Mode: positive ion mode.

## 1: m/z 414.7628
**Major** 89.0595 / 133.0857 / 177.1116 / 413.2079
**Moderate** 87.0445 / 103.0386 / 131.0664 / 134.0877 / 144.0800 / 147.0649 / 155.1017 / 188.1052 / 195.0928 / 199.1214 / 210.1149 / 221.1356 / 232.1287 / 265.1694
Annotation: Fragments with one fitting formula: 144.0800 C10H10N+, 103.0386 C4H7O3+, 89.0595 C4H9O2+, 87.0445 C4H7O2+. Possible markers: 89.0595 (polyethylene glycol unit). RT 195 s.

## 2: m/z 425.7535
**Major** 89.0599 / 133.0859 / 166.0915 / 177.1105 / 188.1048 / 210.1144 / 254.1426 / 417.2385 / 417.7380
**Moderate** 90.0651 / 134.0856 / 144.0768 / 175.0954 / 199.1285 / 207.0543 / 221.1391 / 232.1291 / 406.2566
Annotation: Fragments with one fitting formula: 133.0859 C6H13O3+, 89.0599 C4H9O2+. Possible markers: 133.0859 (polyethylene glycol unit), 89.0599 (polyethylene glycol unit). RT 196 s.

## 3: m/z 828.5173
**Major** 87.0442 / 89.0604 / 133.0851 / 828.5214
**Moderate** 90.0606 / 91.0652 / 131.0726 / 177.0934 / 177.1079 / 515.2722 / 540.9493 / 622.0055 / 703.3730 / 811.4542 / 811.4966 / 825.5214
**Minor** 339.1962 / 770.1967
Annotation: Fragments with one fitting formula: 89.0604 C4H9O2+, 87.0442 C4H7O2+. Possible markers: 89.0604 (polyethylene glycol unit). RT 196 s.

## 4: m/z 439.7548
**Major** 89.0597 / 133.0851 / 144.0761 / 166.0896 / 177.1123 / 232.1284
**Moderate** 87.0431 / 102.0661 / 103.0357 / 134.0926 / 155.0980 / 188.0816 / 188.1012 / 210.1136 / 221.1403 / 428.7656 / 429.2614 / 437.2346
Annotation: Fragments with one fitting formula: 144.0761 C5H10N3O2+, 89.0597 C4H9O2+, 87.0431 C4H7O2+. Possible markers: 89.0597 (polyethylene glycol unit). RT 197 s.

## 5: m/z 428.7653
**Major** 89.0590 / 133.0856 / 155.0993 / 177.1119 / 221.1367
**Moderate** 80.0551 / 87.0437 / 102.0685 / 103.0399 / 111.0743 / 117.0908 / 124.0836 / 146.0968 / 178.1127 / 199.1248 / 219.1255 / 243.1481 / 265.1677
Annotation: Fragments with one fitting formula: 146.0968 C10H12N+, 89.0590 C4H9O2+, 87.0437 C4H7O2+. Possible markers: 89.0590 (polyethylene glycol unit). RT 197 s.

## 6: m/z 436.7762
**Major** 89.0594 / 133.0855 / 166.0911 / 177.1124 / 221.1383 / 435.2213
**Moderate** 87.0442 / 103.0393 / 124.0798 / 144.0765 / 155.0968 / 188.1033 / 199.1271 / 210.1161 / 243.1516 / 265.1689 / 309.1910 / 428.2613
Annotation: Fragments with one fitting formula: 103.0393 C4H7O3+, 89.0594 C4H9O2+, 87.0442 C4H7O2+. Possible markers: 89.0594 (polyethylene glycol unit). RT 198 s.

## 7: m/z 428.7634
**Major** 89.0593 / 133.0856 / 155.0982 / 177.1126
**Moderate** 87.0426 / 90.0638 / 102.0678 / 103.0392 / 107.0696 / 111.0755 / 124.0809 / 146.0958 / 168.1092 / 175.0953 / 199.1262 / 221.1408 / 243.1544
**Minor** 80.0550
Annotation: Fragments with one fitting formula: 146.0958 C10H12N+, 107.0696 C4H11O3+, 103.0392 C4H7O3+, 89.0593 C4H9O2+. Possible markers: 89.0593 (polyethylene glycol unit). RT 198 s.

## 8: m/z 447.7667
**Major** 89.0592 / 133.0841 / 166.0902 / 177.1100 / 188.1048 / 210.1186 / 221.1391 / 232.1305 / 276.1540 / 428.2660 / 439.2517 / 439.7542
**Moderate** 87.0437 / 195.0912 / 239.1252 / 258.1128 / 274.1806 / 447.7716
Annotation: Fragments with one fitting formula: 89.0592 C4H9O2+, 87.0437 C4H7O2+. Possible markers: 89.0592 (polyethylene glycol unit). RT 199 s.

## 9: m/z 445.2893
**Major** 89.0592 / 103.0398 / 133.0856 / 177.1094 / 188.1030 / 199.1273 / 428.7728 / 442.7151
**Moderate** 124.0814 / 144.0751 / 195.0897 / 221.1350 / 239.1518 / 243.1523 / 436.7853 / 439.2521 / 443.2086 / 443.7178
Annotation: Fragments with one fitting formula: 103.0398 C4H7O3+, 89.0592 C4H9O2+. Possible markers: 89.0592 (polyethylene glycol unit). RT 199 s.

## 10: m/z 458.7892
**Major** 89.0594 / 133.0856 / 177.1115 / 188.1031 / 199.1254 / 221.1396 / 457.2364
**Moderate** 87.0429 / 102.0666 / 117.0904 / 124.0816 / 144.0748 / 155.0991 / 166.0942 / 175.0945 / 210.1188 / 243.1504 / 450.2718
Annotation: Fragments with one fitting formula: 89.0594 C4H9O2+, 87.0429 C4H7O2+. Possible markers: 89.0594 (polyethylene glycol unit). RT 201 s.

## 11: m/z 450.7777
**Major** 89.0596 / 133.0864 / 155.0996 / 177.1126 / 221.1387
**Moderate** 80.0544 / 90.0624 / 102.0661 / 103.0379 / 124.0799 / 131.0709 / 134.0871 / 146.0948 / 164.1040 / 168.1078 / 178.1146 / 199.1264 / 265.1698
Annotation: Fragments with one fitting formula: 133.0864 C6H13O3+, 131.0709 C6H11O3+, 103.0379 C4H7O3+, 89.0596 C4H9O2+. Possible markers: 133.0864 (polyethylene glycol unit), 89.0596 (polyethylene glycol unit). RT 201 s.

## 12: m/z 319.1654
**Major** 134.0595 [C8H8NO+] / 148.0745 [C9H10NO+] / 149.0794 / 166.0861 [C9H12NO2+] / 194.0807 [C10H12NO3+] / 301.1553 [C17H21N2O3+ (loss of H2O)]
**Moderate** 132.0802 [C9H10N+] / 135.0693 / 167.0879 / 184.1417 / 231.1505 / 253.0869 / 259.1413 / 273.1618 / 285.0596 / 291.1736 / 302.1548 / 319.1659 [C17H23N2O4+ (precursor)]
Annotation: C17H23N2O4+; most likely C17H22N2O4 as [M+H]+. No structure assigned. This scan alone may not settle the call. Confidence 0.79. RT 201 s.

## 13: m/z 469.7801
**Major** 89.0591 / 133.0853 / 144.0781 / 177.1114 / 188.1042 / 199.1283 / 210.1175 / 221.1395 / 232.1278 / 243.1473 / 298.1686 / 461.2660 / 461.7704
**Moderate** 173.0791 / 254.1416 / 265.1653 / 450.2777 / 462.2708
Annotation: Fragments with one fitting formula: 89.0591 C4H9O2+. Possible markers: 89.0591 (polyethylene glycol unit). RT 201 s.

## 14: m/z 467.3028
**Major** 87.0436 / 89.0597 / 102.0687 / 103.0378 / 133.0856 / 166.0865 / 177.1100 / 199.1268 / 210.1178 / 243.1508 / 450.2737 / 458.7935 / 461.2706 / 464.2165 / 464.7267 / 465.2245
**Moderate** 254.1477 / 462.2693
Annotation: Tentative composition C26H43O7+. This scan alone may not settle the call. Much of the strong signal is not assigned to this ion. RT 202 s.

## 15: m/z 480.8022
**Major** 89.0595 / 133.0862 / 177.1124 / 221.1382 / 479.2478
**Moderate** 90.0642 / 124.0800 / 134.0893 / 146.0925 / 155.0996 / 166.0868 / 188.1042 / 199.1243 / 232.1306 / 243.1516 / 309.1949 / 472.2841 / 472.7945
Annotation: Fragments with one fitting formula: 166.0868 C9H12NO2+, 133.0862 C6H13O3+, 89.0595 C4H9O2+. Possible markers: 133.0862 (polyethylene glycol unit), 89.0595 (polyethylene glycol unit). RT 203 s.

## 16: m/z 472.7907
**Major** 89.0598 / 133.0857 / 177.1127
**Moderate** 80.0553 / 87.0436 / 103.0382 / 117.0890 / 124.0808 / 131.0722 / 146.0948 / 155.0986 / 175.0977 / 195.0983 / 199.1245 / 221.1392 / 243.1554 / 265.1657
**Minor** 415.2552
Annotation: Fragments with one fitting formula: 103.0382 C4H7O3+, 89.0598 C4H9O2+, 87.0436 C4H7O2+. Possible markers: 89.0598 (polyethylene glycol unit). RT 203 s.

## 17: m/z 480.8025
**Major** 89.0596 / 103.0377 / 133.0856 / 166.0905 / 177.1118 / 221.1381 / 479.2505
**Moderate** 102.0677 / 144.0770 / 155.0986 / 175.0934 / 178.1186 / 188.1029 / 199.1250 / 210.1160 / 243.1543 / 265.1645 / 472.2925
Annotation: Fragments with one fitting formula: 103.0377 C4H7O3+, 89.0596 C4H9O2+. Possible markers: 89.0596 (polyethylene glycol unit). RT 204 s.

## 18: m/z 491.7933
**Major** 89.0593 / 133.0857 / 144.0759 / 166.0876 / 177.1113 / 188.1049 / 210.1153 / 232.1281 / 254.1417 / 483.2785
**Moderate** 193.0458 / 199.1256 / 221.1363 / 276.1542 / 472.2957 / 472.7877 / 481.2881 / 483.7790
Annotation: Fragments with one fitting formula: 144.0759 C5H10N3O2+, 89.0593 C4H9O2+. Possible markers: 89.0593 (polyethylene glycol unit). RT 204 s.

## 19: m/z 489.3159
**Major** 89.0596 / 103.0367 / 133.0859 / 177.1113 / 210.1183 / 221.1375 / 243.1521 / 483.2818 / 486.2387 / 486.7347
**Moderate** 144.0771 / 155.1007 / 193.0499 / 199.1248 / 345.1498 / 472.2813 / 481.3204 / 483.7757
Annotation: Fragments with one fitting formula: 133.0859 C6H13O3+, 89.0596 C4H9O2+. Possible markers: 133.0859 (polyethylene glycol unit), 89.0596 (polyethylene glycol unit). RT 204 s.

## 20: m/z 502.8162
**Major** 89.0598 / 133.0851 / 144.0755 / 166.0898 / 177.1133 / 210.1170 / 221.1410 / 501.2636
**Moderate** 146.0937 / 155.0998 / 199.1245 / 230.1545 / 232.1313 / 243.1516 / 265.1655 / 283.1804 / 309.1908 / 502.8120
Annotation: Fragments with one fitting formula: 144.0755 C5H10N3O2+, 89.0598 C4H9O2+. Possible markers: 89.0598 (polyethylene glycol unit). RT 205 s.

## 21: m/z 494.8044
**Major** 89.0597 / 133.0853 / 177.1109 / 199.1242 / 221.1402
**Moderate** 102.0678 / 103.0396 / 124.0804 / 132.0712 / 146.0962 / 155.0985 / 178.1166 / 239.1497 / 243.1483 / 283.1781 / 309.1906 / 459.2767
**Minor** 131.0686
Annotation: Fragments with one fitting formula: 146.0962 C10H12N+, 103.0396 C4H7O3+, 89.0597 C4H9O2+. Possible markers: 89.0597 (polyethylene glycol unit). RT 206 s.

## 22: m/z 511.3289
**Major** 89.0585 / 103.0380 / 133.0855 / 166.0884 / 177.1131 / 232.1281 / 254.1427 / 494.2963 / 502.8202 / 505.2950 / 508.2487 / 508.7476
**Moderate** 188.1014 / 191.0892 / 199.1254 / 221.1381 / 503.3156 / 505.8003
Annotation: Tentative composition C28H47O8+. This scan alone may not settle the call. Much of the strong signal is not assigned to this ion. RT 207 s.

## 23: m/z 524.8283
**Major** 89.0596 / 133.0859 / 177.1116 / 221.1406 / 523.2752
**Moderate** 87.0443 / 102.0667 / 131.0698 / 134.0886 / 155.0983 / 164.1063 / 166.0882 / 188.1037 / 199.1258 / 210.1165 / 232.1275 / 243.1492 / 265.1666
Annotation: Fragments with one fitting formula: 133.0859 C6H13O3+, 89.0596 C4H9O2+, 87.0443 C4H7O2+. Possible markers: 133.0859 (polyethylene glycol unit), 89.0596 (polyethylene glycol unit). RT 207 s.

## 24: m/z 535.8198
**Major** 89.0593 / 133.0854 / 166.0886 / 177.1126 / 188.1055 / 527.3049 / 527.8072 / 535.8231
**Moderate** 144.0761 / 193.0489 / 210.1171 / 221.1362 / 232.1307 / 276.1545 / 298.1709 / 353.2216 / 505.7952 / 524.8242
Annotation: Fragments with one fitting formula: 144.0761 C5H10N3O2+, 89.0593 C4H9O2+. Possible markers: 89.0593 (polyethylene glycol unit). RT 208 s.

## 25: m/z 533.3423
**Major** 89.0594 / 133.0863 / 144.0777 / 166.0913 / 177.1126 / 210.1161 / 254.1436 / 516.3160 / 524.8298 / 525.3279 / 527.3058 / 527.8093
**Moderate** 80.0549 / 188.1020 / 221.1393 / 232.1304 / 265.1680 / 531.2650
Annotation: Neutral losses: NH3 to 516.3160. Fragments with one fitting formula: 133.0863 C6H13O3+, 89.0594 C4H9O2+. Possible markers: 133.0863 (polyethylene glycol unit), 89.0594 (polyethylene glycol unit). RT 208 s.

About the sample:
Source: Homo sapiens
Mass spectrometer: maXis
Study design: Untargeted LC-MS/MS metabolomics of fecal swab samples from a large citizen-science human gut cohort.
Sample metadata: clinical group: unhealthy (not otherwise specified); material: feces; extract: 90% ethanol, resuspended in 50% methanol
Data set: AmericanGut3K dataset
Accession: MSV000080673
